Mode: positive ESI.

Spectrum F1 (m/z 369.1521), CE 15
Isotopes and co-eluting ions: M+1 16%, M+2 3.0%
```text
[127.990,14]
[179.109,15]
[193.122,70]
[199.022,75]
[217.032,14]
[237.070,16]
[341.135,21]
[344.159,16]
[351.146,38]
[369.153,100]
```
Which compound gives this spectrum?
Precursor loses C6H8O6 to 193.122. Best ion formula, uncertain: C16H26NaO8+. A better scan would help confirm this. Retention 4.0 min.

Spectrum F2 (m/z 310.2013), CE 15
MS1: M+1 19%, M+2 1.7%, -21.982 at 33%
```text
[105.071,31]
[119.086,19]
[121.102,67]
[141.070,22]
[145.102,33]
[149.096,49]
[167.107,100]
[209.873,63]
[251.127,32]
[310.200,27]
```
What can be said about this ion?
Precursor loses C3H9N to 251.127. Best ion formula, uncertain: C17H28NO4+. A better scan would help confirm this. Confidence 0.87. Retention 5.9 min.

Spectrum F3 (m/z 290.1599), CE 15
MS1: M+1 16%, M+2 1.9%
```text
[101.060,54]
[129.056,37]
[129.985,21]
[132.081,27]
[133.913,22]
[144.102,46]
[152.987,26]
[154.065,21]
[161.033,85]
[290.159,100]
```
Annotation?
Precursor loses C6H10O4 to 144.102. Best ion formula, uncertain: C13H24NO6+. A better scan would help confirm this. Retention 1.6 min.

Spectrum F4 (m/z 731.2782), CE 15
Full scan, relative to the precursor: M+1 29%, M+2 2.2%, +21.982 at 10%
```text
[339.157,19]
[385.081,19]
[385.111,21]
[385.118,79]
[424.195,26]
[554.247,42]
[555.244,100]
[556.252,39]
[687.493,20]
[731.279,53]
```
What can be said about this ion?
Precursor loses C6H8O6 to 555.244. Formula candidates: C39H43N2O12+ (67% of fragment height). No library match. Retention 4.6 min.

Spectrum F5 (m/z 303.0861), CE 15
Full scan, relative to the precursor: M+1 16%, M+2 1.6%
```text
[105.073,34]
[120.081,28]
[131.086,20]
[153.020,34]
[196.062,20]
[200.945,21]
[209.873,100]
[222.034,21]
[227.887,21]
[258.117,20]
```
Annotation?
Fragments with one fitting formula: 131.086 C10H11+, 120.081 C8H10N+. Possible markers: 120.081 (phenylalanine immonium). No confident formula. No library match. Retention 4.7 min.

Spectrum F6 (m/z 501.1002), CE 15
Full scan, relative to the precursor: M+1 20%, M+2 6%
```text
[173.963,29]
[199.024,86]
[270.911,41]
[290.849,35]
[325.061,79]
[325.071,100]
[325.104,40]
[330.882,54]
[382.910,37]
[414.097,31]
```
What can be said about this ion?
Precursor loses C6H8O6 to 325.071. Fragment formulas: 325.104 C17H18NaO5+, 199.024 C8H7O6+. Best ion formula, uncertain: C22H22NaO12+. Some main peaks are unassigned, so the spectrum may be mixed. Retention 4.9 min.

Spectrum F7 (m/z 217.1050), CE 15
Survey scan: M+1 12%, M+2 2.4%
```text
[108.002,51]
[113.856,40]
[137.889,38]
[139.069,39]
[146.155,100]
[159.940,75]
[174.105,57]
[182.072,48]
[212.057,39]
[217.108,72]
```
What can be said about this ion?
No confident formula. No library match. Retention 9.9 min.

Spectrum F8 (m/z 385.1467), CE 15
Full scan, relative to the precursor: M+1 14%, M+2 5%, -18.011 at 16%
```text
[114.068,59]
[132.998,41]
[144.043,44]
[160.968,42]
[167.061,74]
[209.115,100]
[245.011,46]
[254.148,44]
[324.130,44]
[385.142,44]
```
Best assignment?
Precursor loses C6H8O6 to 209.115. No confident formula. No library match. Retention 2.5 min.

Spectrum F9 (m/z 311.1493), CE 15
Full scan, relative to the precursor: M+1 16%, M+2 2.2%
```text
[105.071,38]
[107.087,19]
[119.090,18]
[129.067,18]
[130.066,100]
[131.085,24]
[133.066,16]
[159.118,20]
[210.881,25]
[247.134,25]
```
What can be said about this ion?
Precursor loses CH2O2 + H2O to 247.134, C6H12O6 to 131.085. Assigned ions: 247.134 C15H19O3+, 159.118 C12H15+, 133.066 C9H9O+, 131.085 C10H11+, 107.087 C8H11+, 105.071 C8H9+. Best ion formula, uncertain: C16H23O6+. Retention 4.3 min.

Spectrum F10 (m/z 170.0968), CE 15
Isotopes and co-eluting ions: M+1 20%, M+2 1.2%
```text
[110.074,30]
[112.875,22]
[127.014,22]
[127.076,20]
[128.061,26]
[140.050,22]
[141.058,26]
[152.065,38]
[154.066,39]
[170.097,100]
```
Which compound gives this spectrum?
Fragments: 154.066 C11H8N+, 140.050 C10H6N+. Best ion formula, uncertain: C12H12N+. Some main peaks are unassigned, so the spectrum may be mixed. Retention 9.7 min.

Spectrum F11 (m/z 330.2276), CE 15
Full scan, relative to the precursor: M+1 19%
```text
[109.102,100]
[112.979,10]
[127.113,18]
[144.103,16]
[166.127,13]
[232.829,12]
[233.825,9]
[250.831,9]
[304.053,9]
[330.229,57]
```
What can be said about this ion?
Best ion formula, uncertain: C17H32NO5+. A better scan would help confirm this. Confidence 0.82. Retention 5.6 min.

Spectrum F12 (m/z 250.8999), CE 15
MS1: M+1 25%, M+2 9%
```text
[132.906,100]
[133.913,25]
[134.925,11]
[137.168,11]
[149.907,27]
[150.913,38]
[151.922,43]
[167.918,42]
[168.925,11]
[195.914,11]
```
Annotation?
Reads as inorganic or metal-containing ion. A better scan would help confirm this. Confidence 0.78. Retention 0.2 min.

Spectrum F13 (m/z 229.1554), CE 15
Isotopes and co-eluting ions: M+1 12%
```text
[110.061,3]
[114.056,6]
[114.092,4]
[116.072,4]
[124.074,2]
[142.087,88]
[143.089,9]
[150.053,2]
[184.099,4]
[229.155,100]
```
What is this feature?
Assigned ions: 142.087 C7H12NO2+, 114.056 C5H8NO2+. [M]+ of C11H21N2O3; best candidate, uncertain: Tmap, CC(C(=O)N1CCCC1C(=O)[O-])[N+](C)(C)C. Confidence 0.65. Retention 1.1 min.
Structure candidates, most likely first: Tmap, CC(C(=O)N1CCCC1C(=O)[O-])[N+](C)(C)C as [M]+: 0.65 | C[N+](C)(C)CCC(=O)N1CCCC1C(=O)O as [M]+ (in silico): 0.03 | none of these: 0.32

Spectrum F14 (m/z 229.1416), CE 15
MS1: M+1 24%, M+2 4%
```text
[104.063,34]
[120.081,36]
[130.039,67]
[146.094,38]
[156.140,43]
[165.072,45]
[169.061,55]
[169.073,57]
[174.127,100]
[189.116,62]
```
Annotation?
Fragments with one fitting formula: 120.081 C8H10N+. Possible markers: 120.081 (phenylalanine immonium). No confident formula. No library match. Retention 10.7 min.

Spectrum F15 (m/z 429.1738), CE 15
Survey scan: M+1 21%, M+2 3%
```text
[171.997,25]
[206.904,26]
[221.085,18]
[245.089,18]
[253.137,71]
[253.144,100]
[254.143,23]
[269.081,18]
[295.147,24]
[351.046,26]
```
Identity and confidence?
Precursor loses C6H8O6 to 253.144. Ion formula C18H30NaO10+; adduct and structure open. A better scan would help confirm this. Some main peaks are unassigned, so the spectrum may be mixed. Retention 4.7 min.

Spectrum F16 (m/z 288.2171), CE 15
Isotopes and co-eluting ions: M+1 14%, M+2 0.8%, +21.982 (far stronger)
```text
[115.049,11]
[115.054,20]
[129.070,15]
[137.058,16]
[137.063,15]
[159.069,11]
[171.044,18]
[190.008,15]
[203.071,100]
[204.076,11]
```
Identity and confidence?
Best ion formula, uncertain: C15H30NO4+. A better scan would help confirm this. Some main peaks are unassigned, so the spectrum may be mixed. Retention 6.1 min.

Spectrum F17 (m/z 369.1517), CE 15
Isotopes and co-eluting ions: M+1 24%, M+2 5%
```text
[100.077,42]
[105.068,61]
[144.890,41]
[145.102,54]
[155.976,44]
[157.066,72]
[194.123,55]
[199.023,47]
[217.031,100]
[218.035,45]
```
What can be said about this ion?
Best ion formula, uncertain: C16H26NaO8+. A better scan would help confirm this. Some main peaks are unassigned, so the spectrum may be mixed. Retention 3.8 min.

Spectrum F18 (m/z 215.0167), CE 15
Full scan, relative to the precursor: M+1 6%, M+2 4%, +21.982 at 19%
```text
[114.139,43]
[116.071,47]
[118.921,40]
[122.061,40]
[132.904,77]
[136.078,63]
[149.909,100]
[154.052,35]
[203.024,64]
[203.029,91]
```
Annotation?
No confident formula. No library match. Retention 1.1 min.

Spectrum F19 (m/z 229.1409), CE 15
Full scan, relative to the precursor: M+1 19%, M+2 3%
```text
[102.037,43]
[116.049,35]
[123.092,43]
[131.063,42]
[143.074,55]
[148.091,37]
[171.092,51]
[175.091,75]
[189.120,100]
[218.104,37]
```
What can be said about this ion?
Fragments with one fitting formula: 123.092 C7H11N2+. No confident formula. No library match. Retention 11.0 min.

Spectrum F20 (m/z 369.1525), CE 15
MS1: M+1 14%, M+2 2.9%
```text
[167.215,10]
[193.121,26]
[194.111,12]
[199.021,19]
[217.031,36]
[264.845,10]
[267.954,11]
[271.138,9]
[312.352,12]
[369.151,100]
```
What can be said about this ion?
Precursor loses C6H8O6 to 193.121. Best ion formula, uncertain: C16H26NaO8+. A better scan would help confirm this. Retention 4.8 min.

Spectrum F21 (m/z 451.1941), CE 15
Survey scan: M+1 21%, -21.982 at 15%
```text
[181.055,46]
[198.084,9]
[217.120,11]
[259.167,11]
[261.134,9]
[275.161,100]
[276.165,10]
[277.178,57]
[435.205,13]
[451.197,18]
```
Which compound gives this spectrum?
Precursor loses C6H8O6 to 275.161. Best ion formula, uncertain: C21H32NaO9+. Confidence 0.54. Retention 3.1 min.

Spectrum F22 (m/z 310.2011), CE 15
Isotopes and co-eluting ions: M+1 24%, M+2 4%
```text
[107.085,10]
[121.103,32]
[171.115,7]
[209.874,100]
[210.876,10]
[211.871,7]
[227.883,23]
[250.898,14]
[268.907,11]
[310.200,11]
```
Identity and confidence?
Fragment formulas: 121.103 C9H13+, 107.085 C8H11+. Best ion formula, uncertain: C17H28NO4+. Some main peaks are unassigned, so the spectrum may be mixed. Retention 5.6 min.

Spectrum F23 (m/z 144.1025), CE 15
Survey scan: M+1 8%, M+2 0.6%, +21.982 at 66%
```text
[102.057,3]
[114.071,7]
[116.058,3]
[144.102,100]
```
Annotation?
Precursor loses C3H6 to 102.057. Best ion formula, uncertain: C7H14NO2+. A better scan would help confirm this. Retention 1.5 min.

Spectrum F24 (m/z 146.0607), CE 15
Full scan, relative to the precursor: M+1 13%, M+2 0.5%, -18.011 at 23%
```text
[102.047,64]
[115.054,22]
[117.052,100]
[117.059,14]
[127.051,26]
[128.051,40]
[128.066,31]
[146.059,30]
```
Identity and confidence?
Precursor loses H2O to 128.051. Best ion formula, uncertain: C9H8NO+. Retention 2.5 min.

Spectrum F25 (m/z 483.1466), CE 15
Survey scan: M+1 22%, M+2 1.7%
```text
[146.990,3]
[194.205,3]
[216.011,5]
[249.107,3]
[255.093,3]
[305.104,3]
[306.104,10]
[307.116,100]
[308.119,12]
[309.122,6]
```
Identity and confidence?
Precursor loses C6H8O6 to 307.116. Best ion formula, uncertain: C20H28NaO12+. A better scan would help confirm this. Confidence 0.75. Retention 3.7 min.

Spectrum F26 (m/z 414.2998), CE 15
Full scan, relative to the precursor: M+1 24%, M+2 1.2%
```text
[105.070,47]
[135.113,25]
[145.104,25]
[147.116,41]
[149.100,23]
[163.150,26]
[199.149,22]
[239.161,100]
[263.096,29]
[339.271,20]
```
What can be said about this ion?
Ion formula C26H40NO3+; adduct and structure open. A better scan would help confirm this. Retention 7.0 min.

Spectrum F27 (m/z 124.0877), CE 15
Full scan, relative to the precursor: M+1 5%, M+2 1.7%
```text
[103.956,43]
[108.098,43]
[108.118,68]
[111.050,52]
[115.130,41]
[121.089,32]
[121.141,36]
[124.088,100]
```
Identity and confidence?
Ion formula C6H10N3+; adduct and structure open. A better scan would help confirm this. Some main peaks are unassigned, so the spectrum may be mixed. Retention 10.5 min.

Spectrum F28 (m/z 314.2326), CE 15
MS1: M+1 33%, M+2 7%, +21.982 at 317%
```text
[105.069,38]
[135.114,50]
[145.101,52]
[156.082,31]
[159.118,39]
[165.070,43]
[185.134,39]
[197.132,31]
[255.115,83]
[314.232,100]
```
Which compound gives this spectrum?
Ion formula C17H32NO4+; adduct and structure open. A better scan would help confirm this. Some main peaks are unassigned, so the spectrum may be mixed. Retention 6.5 min.

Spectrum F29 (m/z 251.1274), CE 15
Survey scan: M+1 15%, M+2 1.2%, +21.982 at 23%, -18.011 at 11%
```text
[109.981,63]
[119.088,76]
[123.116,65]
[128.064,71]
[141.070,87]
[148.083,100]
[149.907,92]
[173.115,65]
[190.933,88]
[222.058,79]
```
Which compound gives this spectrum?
Peaks explained: 141.070 C11H9+, 123.116 C9H15+. Best ion formula, uncertain: C14H19O4+. Some main peaks are unassigned, so the spectrum may be mixed. Retention 6.0 min.

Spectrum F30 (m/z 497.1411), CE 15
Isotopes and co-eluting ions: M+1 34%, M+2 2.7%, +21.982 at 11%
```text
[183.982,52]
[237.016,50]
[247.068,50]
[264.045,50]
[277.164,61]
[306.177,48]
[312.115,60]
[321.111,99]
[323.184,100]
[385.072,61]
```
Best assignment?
Precursor loses C6H8O6 to 321.111. Best ion formula, uncertain: C24H26NaO10+. A better scan would help confirm this. Some main peaks are unassigned, so the spectrum may be mixed. Retention 5.5 min.

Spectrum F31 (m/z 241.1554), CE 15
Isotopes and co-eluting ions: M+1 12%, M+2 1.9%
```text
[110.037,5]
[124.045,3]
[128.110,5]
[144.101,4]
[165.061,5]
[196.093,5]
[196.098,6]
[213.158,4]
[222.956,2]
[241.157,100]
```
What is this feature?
Precursor loses C2H7N to 196.098. Best ion formula, uncertain: C12H21N2O3+. A better scan would help confirm this. Retention 1.0 min.

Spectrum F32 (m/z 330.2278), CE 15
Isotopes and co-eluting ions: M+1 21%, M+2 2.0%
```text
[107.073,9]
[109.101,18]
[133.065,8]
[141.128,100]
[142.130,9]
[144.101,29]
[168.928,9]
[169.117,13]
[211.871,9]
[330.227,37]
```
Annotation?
Main product ions: 144.101 C7H14NO2+, 141.128 C9H17O+, 109.101 C8H13+. Best ion formula, uncertain: C17H32NO5+. Confidence 0.64. Retention 4.4 min.

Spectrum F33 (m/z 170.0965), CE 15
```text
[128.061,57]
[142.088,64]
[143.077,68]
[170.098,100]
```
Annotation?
Best ion formula, uncertain: C12H12N+. A better scan would help confirm this. The spectrum may be mixed. Retention 7.8 min.

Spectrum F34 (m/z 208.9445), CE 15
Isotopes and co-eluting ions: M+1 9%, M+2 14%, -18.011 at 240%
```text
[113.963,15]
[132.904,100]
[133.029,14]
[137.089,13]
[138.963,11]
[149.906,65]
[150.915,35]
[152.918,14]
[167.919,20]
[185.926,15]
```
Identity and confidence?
Reads as inorganic or metal-containing ion. Confidence 0.80. Retention 0.4 min.

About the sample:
Mass spectrometer: Waters SYNAPT G2-S
